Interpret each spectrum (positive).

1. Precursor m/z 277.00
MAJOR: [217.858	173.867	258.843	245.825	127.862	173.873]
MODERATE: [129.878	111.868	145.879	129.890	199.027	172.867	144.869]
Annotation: Likely inorganic or metal-containing ion. This scan alone may not settle the call. RT = 152 s

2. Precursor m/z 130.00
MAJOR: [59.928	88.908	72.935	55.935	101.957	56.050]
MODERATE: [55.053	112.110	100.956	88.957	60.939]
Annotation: Likely inorganic or metal-containing ion. RT = 152 s

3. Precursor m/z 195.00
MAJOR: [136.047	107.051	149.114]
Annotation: Likely inorganic or metal-containing ion. This scan alone may not settle the call. RT = 152 s

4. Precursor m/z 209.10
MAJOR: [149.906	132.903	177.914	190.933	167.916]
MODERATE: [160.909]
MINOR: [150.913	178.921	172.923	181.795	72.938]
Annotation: Likely inorganic or metal-containing ion. RT = 152 s

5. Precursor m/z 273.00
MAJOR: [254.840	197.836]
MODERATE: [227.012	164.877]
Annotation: Likely inorganic or metal-containing ion. This scan alone may not settle the call. RT = 153 s

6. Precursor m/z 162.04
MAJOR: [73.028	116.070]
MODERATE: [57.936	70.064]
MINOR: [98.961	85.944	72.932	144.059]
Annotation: No formula scored well. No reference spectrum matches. RT = 153 s

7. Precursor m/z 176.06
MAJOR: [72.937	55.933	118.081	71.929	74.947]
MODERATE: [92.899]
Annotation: Likely inorganic or metal-containing ion. RT = 153 s

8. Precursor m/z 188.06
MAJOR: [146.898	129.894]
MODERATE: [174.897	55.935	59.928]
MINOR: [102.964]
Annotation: Likely inorganic or metal-containing ion. RT = 153 s

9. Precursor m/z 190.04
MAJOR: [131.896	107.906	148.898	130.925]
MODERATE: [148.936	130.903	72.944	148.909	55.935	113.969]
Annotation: Likely inorganic or metal-containing ion. RT = 153 s

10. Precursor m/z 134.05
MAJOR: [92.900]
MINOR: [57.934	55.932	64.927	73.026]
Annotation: Likely inorganic or metal-containing ion. RT = 154 s

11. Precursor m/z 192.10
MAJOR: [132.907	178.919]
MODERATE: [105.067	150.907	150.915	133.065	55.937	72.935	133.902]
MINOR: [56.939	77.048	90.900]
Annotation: Likely inorganic or metal-containing ion. RT = 154 s

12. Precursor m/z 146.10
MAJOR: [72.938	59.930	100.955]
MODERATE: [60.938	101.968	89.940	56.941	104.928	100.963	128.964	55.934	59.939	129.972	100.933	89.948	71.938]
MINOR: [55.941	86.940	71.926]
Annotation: Likely inorganic or metal-containing ion. RT = 154 s

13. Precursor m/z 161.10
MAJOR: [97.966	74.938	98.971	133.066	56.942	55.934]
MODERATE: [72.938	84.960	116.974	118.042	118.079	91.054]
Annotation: Likely inorganic or metal-containing ion. This scan alone may not settle the call. RT = 154 s

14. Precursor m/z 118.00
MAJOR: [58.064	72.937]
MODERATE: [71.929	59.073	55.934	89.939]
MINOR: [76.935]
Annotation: Likely inorganic or metal-containing ion. RT = 154 s

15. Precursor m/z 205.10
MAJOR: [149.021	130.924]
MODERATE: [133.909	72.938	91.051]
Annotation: Likely inorganic or metal-containing ion. This scan alone may not settle the call. RT = 154 s

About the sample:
Instrument: ABI Sciex 5600 TripleTOF
Sample: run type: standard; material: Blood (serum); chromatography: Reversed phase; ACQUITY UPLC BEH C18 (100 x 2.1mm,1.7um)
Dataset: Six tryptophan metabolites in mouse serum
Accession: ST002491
